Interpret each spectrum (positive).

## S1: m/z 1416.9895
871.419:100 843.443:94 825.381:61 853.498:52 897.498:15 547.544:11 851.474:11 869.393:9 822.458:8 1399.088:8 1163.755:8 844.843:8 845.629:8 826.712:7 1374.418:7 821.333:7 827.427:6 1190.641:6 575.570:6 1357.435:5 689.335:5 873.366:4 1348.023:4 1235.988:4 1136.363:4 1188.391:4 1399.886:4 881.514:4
Best ion formula, uncertain: C77H144NO17P2+. This scan alone may not settle the call. Much of the strong signal is not assigned to this ion. RT 24.6 min.

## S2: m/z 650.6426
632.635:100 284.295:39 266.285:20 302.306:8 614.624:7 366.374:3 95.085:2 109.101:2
A weak lead: Cer 42:1;O2, C42H83NO3, [M+H]+. RT 24.6 min.
Peak assignments: 632.635 C42H82NO2+ (loss of H2O) | 614.624 C42H80NO+ (loss of 2 H2O) | 302.306 C18H40NO2+ | 284.295 C18H38NO+ | 266.285 C18H36N+

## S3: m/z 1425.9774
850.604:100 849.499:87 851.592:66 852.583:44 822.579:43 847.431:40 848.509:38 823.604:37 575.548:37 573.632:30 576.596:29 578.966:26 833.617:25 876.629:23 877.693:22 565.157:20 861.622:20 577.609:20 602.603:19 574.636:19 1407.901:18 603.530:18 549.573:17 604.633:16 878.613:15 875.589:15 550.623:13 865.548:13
Best ion formula, uncertain: C77H144NaO17P2+. This scan alone may not settle the call. Much of the strong signal is not assigned to this ion. RT 24.6 min.

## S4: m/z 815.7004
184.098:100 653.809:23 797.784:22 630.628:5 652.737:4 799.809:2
A weak lead: SM 42:1;O2, C47H95N2O6P, [M+H]+. This scan alone may not settle the call. RT 24.7 min.

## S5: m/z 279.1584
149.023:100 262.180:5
C16H23O4+; most likely C16H22O4 as [M+H]+. No structure assigned. RT 24.7 min.
Peak assignments: 149.023 C8H5O3+ (loss of C8H18O)
Candidates for C16H22O4 [M+H]+, with the chance of each: Diisobutyl phthalate, CC(C)COC(=O)c1ccccc1C(=O)OCC(C)C, p=0.29 | Dibutyl phthalate, CCCCOC(=O)c1ccccc1C(=O)OCCCC, p=0.07 | Octyl hydrogen phthalate, CCCCCCCCOC(=O)c1ccccc1C(=O)O, p=0.06 | MEHP, CCCCC(CC)COC(=O)c1ccccc1C(=O)O, p=0.05 | other, p=0.53

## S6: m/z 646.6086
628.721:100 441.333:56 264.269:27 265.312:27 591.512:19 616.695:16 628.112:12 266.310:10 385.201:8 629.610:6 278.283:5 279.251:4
The ion is C40H81NNaO3+. Another ion of the same compound would help confirm this. RT 24.7 min.

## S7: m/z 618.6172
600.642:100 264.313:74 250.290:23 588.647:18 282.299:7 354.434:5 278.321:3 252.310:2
The ion is C41H80NO2+. This scan alone may not settle the call. Much of the strong signal is not assigned to this ion. RT 24.8 min.

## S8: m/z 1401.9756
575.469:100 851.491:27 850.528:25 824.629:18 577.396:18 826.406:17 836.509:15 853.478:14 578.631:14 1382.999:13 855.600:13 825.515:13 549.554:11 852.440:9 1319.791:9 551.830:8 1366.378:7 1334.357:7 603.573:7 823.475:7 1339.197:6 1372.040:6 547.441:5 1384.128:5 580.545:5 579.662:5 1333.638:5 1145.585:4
Best ion formula, uncertain: C77H143O17P2+. Another ion of the same compound would help confirm this. Much of the strong signal is not assigned to this ion. RT 24.8 min.

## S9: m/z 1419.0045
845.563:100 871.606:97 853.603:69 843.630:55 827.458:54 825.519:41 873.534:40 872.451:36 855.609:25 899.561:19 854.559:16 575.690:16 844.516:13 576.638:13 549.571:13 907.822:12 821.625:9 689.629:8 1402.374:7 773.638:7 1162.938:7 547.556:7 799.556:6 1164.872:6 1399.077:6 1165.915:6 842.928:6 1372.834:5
Best ion formula, uncertain: C77H146NO17P2+. Much of the strong signal is not assigned to this ion. RT 24.8 min.

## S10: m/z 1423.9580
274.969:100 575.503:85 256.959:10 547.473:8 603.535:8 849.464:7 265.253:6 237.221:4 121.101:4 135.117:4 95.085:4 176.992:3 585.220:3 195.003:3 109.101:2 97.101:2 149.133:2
A weak lead: CL 68:4, C77H142O17P2, [M+Na]+. RT 24.9 min.
Peak assignments: 274.969 C3H10NaO9P2+ | 265.253 C18H33O+ | 256.959 C3H8NaO8P2+ | 237.221 C16H29O+

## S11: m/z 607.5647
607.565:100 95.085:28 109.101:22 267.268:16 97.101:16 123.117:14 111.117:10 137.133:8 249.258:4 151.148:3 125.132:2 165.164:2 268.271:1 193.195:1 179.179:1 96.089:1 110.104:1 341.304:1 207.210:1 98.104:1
The ion is C39H75O4+. Class: Glycerolipids. RT 24.9 min.
Peak assignments: 607.565 C39H75O4+ (precursor) | 267.268 C18H35O+ | 249.258 C18H33+ | 193.195 C14H25+ | 165.164 C12H21+ | 151.148 C11H19+ | 137.133 C10H17+ | 125.132 C9H17+ | 123.117 C9H15+ | 111.117 C8H15+ | 109.101 C8H13+ | 97.101 C7H13+ | 95.085 C7H11+

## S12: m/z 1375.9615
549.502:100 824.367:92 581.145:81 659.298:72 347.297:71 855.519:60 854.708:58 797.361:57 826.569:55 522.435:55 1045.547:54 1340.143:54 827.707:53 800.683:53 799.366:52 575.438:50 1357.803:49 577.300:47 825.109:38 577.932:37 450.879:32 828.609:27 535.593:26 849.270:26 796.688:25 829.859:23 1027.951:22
Best ion formula, uncertain: C75H141O17P2+. Another ion of the same compound would help confirm this. Much of the strong signal is not assigned to this ion. RT 24.9 min.

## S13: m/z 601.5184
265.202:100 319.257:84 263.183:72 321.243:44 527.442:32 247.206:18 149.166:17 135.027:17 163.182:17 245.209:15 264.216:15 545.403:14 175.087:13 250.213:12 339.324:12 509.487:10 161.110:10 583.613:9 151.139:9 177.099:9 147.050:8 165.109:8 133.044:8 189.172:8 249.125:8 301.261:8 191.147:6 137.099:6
Best ion formula, uncertain: C39H69O4+. This scan alone may not settle the call. Much of the strong signal is not assigned to this ion. RT 25.0 min.

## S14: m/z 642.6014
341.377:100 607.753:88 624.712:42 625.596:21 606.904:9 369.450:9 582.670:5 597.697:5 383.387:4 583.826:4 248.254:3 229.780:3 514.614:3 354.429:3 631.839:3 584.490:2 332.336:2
Best ion formula, uncertain: C39H80NO5+. RT 25.0 min.

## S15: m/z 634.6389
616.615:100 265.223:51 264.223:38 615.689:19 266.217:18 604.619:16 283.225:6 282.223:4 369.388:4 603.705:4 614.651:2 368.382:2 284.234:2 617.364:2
Best ion formula, uncertain: C42H82NO2+. The selected precursor is its M+2 isotope peak. RT 25.2 min.

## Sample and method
Species: Homo sapiens
Acquired on: LTQ Orbitrap Velos
Time: 48 h post infection
Method: positive ion mode lipidomics, LC-MS/MS
Strain: Huh7 cell line
Material: cultured cells (lipid extract)
Treatment: Zika virus infection
Dataset: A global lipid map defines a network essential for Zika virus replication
